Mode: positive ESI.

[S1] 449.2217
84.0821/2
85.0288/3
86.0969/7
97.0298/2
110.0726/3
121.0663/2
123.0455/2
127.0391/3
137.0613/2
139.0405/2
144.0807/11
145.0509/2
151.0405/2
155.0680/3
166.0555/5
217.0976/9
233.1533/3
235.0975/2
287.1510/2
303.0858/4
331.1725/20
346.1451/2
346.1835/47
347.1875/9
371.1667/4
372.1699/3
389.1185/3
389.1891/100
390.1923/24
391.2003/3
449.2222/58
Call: Fragments with one fitting formula: 144.0807 C10H10N+, 86.0969 C5H12N+. Retention 103 s.

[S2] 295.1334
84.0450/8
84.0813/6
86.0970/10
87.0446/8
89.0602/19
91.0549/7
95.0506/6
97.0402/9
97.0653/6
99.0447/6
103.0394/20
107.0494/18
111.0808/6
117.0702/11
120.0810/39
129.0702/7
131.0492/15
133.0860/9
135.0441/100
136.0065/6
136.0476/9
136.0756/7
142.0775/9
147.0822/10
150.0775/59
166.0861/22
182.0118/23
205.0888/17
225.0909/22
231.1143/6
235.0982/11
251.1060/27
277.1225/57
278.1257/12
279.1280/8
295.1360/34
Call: Precursor loses H2O to 277.1225. Fragments with one fitting formula: 129.0702 C10H9+, 120.0810 C8H10N+, 117.0702 C9H9+, 111.0808 C7H11O+, 107.0494 C7H7O+, 103.0394 C4H7O3+, 99.0447 C5H7O2+, 97.0653 C6H9O+, 97.0402 C4H5N2O+, 91.0549 C7H7+, 89.0602 C4H9O2+, 87.0446 C4H7O2+, 86.0970 C5H12N+, 84.0813 C5H10N+, 84.0450 C4H6NO+. Commonly read as 120.0810 (phenylalanine immonium), 89.0602 (polyethylene glycol unit), though other structures fit. Retention 101 s.

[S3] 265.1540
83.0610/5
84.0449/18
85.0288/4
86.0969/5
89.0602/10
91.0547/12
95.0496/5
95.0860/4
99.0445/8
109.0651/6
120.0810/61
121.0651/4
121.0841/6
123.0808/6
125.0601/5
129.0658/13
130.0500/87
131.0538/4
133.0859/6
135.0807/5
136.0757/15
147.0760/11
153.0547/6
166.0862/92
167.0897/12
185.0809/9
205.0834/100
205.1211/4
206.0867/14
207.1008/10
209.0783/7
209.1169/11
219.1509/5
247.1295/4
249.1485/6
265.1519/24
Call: Best ion formula, uncertain: C14H21N2O3+. A better scan would help confirm this. Retention 107 s.
Fragment ions: 83.0610 = C4H7N2+ (C10H14O3 lost); 84.0449 = C4H6NO+ (C10H15NO2 lost); 85.0288 = C4H5O2+ (C10H16N2O lost); 86.0969 = C5H12N+ (C9H9NO3 lost); 91.0547 = C7H7+ (C7H14N2O3 lost); 95.0496 = C6H7O+ (C8H14N2O2 lost); 95.0860 = C7H11+ (C7H10N2O3 lost); 99.0445 = C5H7O2+ (C9H14N2O lost); 109.0651 = C7H9O+ (C7H12N2O2 lost); 120.0810 = C8H10N+ (C6H11NO3 lost); 121.0651 = C8H9O+ (C6H12N2O2 lost); 125.0601 = C7H9O2+ (C7H12N2O lost); 129.0658 = C5H9N2O2+ (C9H12O lost); 130.0500 = C5H8NO3+ (C9H13N lost); 135.0807 = C9H11O+ (C5H10N2O2 lost); 136.0757 = C8H10NO+ (C6H11NO2 lost); 147.0760 = C5H11N2O3+ (C9H10 lost); 153.0547 = C8H9O3+ (C6H12N2 lost); 166.0862 = C9H12NO2+ (C5H9NO lost); 207.1008 = C12H15O3+ (C2H6N2 lost); 209.1169 = C12H17O3+ (C2H4N2 lost); 265.1519 = C14H21N2O3+ precursor

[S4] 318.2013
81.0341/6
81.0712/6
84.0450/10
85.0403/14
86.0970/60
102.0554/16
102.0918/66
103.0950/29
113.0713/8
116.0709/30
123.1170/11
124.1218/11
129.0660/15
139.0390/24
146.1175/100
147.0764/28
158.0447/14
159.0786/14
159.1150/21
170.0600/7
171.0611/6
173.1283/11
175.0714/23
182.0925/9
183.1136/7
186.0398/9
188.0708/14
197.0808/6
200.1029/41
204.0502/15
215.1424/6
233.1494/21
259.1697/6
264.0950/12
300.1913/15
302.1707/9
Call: Ion C14H28N3O5+, likely [M+H]+ of C14H27N3O5; structure open. Retention 106 s.
Fragment ions: 81.0341 = C5H5O+; 84.0450 = C4H6NO+; 85.0403 = C3H5N2O+; 86.0970 = C5H12N+; 102.0554 = C4H8NO2+; 102.0918 = C5H12NO+; 113.0713 = C5H9N2O+; 116.0709 = C5H10NO2+; 123.1170 = C9H15+ (C5H13N3O5 lost); 129.0660 = C5H9N2O2+ (C9H19NO3 lost); 139.0390 = C7H7O3+ (C7H21N3O2 lost); 146.1175 = C7H16NO2+ (C7H12N2O3 lost); 147.0764 = C5H11N2O3+ (C9H17NO2 lost); 158.0447 = C6H8NO4+ (C8H20N2O lost); 159.0786 = C9H9N3+•; 170.0600 = C11H8NO+ (C3H20N2O4 lost); 173.1283 = C8H17N2O2+ (C6H11NO3 lost); 175.0714 = C6H11N2O4+ (C8H17NO lost); 183.1136 = C9H15N2O2+ (C5H13NO3 lost); 200.1029 = C8H14N3O3+ (C6H14O2 lost); 233.1494 = C10H21N2O4+ (C4H7NO lost); 300.1913 = C14H26N3O4+ (H2O lost); 302.1707 = C13H24N3O5+ (CH4 lost)

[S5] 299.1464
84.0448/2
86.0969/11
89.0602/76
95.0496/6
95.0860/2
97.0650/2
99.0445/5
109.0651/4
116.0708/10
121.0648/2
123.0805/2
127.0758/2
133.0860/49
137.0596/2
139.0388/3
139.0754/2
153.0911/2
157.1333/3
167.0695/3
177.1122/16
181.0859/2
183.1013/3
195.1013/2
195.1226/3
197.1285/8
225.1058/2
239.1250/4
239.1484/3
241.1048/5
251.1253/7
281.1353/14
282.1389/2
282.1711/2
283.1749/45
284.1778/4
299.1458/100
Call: Precursor loses H2O to 281.1353. Fragments with one fitting formula: 116.0708 C5H10NO2+, 99.0445 C5H7O2+, 95.0496 C6H7O+, 89.0602 C4H9O2+, 86.0969 C5H12N+. Commonly read as 89.0602 (polyethylene glycol unit), though other structures fit. Retention 103 s.

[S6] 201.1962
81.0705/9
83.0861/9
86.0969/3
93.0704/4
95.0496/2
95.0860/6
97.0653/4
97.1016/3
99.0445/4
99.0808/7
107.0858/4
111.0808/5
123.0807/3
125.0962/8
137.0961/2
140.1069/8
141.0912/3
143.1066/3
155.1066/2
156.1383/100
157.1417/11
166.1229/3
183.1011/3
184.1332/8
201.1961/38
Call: Ion C11H25N2O+, likely [M+H]+ of C11H24N2O; structure open. Retention 102 s.
Possible structures for C11H24N2O [M+H]+ (probability): N-[3-(dimethylamino)propyl]hexanamide, CCCCCC(=O)NCCCN(C)C 0.15; something else 0.85
Fragment ions: 81.0705 = C6H9+ (C5H16N2O lost); 83.0861 = C6H11+ (C5H14N2O lost); 93.0704 = C7H9+ (C4H16N2O lost); 95.0860 = C7H11+ (C4H14N2O lost); 97.0653 = C6H9O+ (C5H16N2 lost); 99.0808 = C6H11O+ (C5H14N2 lost); 156.1383 = C9H18NO+ (C2H7N lost); 201.1961 = C11H25N2O+ precursor

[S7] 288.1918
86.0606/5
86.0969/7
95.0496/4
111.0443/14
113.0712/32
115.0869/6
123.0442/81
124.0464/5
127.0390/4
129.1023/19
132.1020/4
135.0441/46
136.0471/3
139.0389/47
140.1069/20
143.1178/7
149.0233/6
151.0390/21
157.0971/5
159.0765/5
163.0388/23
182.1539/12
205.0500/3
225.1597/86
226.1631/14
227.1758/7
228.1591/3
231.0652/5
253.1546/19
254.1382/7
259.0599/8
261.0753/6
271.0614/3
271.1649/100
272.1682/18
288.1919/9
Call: Ion C13H26N3O4+, likely [M+H]+ of C13H25N3O4; structure open. Class: Carboxylic acids and derivatives. Retention 103 s.
Possible structures for C13H25N3O4 [M+H]+ (probability): Citrulline-C7:0, CCCCCCC(=O)NC(CCCNC(N)=O)C(=O)O (in silico) 0.10; something else 0.90
Fragment ions: 86.0606 = C4H8NO+; 86.0969 = C5H12N+; 111.0443 = C6H7O2+ (C7H19N3O2 lost); 113.0712 = C5H9N2O+ (C8H17NO3 lost); 115.0869 = C5H11N2O+ (C8H15NO3 lost); 123.0442 = C7H7O2+ (C6H19N3O2 lost); 127.0390 = C6H7O3+ (C7H19N3O lost); 129.1023 = C6H13N2O+ (C7H13NO3 lost); 135.0441 = C8H7O2+ (C5H19N3O2 lost); 139.0389 = C7H7O3+ (C6H19N3O lost); 140.1069 = C8H14NO+ (C5H12N2O3 lost); 143.1178 = C7H15N2O+ (C6H11NO3 lost); 149.0233 = C8H5O3+ (C5H21N3O lost); 151.0390 = C8H7O3+ (C5H19N3O lost); 157.0971 = C7H13N2O2+ (C6H13NO2 lost); 159.0765 = C6H11N2O3+ (C7H15NO lost); 182.1539 = C11H20NO+ (C2H6N2O3 lost); 225.1597 = C12H21N2O2+ (CH5NO2 lost); 227.1758 = C12H23N2O2+ (CH3NO2 lost); 253.1546 = C13H21N2O3+ (H2O + NH3 lost); 271.1649 = C13H23N2O4+ (NH3 lost); 288.1919 = C13H26N3O4+ precursor

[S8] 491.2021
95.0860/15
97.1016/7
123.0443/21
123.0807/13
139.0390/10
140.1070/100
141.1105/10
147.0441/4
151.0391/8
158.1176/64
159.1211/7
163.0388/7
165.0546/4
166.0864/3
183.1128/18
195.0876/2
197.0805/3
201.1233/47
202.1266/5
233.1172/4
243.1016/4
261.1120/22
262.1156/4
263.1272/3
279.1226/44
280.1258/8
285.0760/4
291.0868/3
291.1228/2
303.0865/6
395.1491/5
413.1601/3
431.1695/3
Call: Ion C24H31N2O9+, likely [M+H]+ of C24H30N2O9; structure open. Retention 107 s.
Fragment ions: 95.0860 = C7H11+; 97.1016 = C7H13+; 123.0443 = C7H7O2+; 139.0390 = C7H7O3+; 140.1070 = C8H14NO+; 147.0441 = C9H7O2+; 151.0391 = C8H7O3+; 158.1176 = C8H16NO2+; 163.0388 = C9H7O3+; 165.0546 = C9H9O3+; 183.1128 = C9H15N2O2+; 201.1233 = C9H17N2O3+; 233.1172 = C14H17O3+; 243.1016 = C15H15O3+; 261.1120 = C15H17O4+; 279.1226 = C15H19O5+; 303.0865 = C16H15O6+ (C8H16N2O3 lost); 395.1491 = C23H23O6+ (CH8N2O3 lost)

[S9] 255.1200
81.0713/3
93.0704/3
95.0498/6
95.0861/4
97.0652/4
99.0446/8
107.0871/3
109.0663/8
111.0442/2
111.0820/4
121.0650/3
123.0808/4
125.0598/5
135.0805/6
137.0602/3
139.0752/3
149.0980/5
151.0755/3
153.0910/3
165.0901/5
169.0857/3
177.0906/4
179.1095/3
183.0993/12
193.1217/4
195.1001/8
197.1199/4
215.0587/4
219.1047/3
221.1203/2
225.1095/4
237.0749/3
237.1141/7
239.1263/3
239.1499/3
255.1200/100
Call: Precursor loses CH2O to 225.1095, C2H4O2 to 195.1001. Fragments with one fitting formula: 99.0446 C5H7O2+, 97.0652 C6H9O+, 95.0861 C7H11+, 93.0704 C7H9+. Retention 104 s.

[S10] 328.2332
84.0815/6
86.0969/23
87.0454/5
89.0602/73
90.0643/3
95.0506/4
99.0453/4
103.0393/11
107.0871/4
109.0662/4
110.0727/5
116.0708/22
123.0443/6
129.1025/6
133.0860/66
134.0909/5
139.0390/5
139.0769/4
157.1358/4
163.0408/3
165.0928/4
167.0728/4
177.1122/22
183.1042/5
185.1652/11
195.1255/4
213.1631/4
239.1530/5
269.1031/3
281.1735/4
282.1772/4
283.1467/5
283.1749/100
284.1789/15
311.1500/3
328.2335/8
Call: Best ion formula, uncertain: C14H34NO7+. Retention 102 s.
Fragment ions: 89.0602 = C4H9O2+; 103.0393 = C4H7O3+; 123.0443 = C7H7O2+; 133.0860 = C6H13O3+ (C8H21NO4 lost); 139.0390 = C7H7O3+ (C7H27NO4 lost); 177.1122 = C8H17O4+ (C6H17NO3 lost); 283.1749 = C12H27O7+ (C2H7N lost); 328.2335 = C14H34NO7+ precursor

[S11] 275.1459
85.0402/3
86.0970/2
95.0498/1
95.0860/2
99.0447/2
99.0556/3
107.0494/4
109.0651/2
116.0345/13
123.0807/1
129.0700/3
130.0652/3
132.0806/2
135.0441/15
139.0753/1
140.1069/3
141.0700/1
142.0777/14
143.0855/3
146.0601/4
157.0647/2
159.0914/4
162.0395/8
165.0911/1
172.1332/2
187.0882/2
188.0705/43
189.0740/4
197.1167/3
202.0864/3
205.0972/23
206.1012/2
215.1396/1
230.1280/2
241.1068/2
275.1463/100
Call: The ion is C11H24NaO6+. This ion alone may not settle the call. Retention 102 s.

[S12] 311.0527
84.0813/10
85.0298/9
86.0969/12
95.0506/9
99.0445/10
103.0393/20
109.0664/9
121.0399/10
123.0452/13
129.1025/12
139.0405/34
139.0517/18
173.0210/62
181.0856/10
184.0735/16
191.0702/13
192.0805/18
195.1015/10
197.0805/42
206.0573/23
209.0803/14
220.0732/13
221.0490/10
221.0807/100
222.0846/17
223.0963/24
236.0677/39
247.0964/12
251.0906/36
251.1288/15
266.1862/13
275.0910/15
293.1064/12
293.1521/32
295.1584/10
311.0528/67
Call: Fragments with one fitting formula: 129.1025 C6H13N2O+, 103.0393 C4H7O3+, 99.0445 C5H7O2+, 86.0969 C5H12N+, 84.0813 C5H10N+. Retention 106 s.

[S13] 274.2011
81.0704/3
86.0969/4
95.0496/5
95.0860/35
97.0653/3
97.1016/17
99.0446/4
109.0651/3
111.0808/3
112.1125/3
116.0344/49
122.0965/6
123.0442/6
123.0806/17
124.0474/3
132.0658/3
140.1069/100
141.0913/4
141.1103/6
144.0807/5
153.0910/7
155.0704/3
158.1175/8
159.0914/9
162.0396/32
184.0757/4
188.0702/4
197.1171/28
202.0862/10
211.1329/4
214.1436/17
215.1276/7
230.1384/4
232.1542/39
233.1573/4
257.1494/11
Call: Best ion formula, uncertain: C14H28NO4+. A better scan would help confirm this. Retention 108 s.
Fragment ions: 95.0496 = C6H7O+ (C8H21NO3 lost); 95.0860 = C7H11+ (C7H17NO4 lost); 97.1016 = C7H13+ (C7H15NO4 lost); 116.0344 = C4H6NO3+ (C10H22O lost); 122.0965 = C8H12N+ (C6H16O4 lost); 123.0442 = C7H7O2+ (C7H21NO2 lost); 140.1069 = C8H14NO+ (C6H14O3 lost); 144.0807 = C10H10N+ (C4H18O4 lost); 158.1175 = C8H16NO2+ (C6H12O2 lost); 197.1171 = C11H17O3+ (C3H11NO lost); 211.1329 = C12H19O3+ (C2H9NO lost); 214.1436 = C11H20NO3+ (C3H8O lost); 215.1276 = C11H19O4+ (C3H9N lost); 232.1542 = C11H22NO4+ (C3H6 lost)

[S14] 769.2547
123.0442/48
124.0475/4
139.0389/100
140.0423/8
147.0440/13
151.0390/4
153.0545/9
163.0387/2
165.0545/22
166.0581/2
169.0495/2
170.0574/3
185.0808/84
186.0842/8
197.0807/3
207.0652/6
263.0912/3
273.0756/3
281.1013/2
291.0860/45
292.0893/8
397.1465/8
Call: Best ion formula, uncertain: C35H45O19+. Retention 108 s.
Fragment ions: 123.0442 = C7H7O2+; 139.0389 = C7H7O3+; 147.0440 = C9H7O2+; 153.0545 = C8H9O3+; 165.0545 = C9H9O3+; 185.0808 = C9H13O4+; 207.0652 = C11H11O4+; 291.0860 = C15H15O6+

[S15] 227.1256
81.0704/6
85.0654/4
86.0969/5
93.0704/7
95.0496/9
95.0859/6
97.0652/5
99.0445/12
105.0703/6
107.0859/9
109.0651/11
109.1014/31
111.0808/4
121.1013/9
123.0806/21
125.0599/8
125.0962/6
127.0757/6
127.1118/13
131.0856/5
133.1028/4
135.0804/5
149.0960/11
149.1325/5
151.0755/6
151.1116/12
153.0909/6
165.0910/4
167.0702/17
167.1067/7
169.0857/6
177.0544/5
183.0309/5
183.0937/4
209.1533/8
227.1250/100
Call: Fragments with one fitting formula: 86.0969 C5H12N+, 85.0654 C5H9O+. Commonly read as 86.0969 (leucine or isoleucine immonium), though other structures fit. Retention 104 s.

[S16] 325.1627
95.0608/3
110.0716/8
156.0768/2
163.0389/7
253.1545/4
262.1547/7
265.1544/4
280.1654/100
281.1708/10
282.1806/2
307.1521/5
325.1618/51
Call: Ion C15H26NaO6+, likely [M+Na]+ of C15H26O6; structure open. A better scan would help confirm this. Retention 103 s.
Fragment ions: 163.0389 = C9H7O3+ (C6H19NaO3 lost); 307.1521 = C15H24NaO5+ (H2O lost); 325.1618 = C15H26NaO6+ precursor

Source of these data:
Listed for the study as a whole: Homo sapiens, environmental samples
Acquired on: Orbitrap (Q-Exactive)
Preparation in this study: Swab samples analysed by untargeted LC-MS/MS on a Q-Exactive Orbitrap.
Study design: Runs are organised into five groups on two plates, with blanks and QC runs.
Material: swab
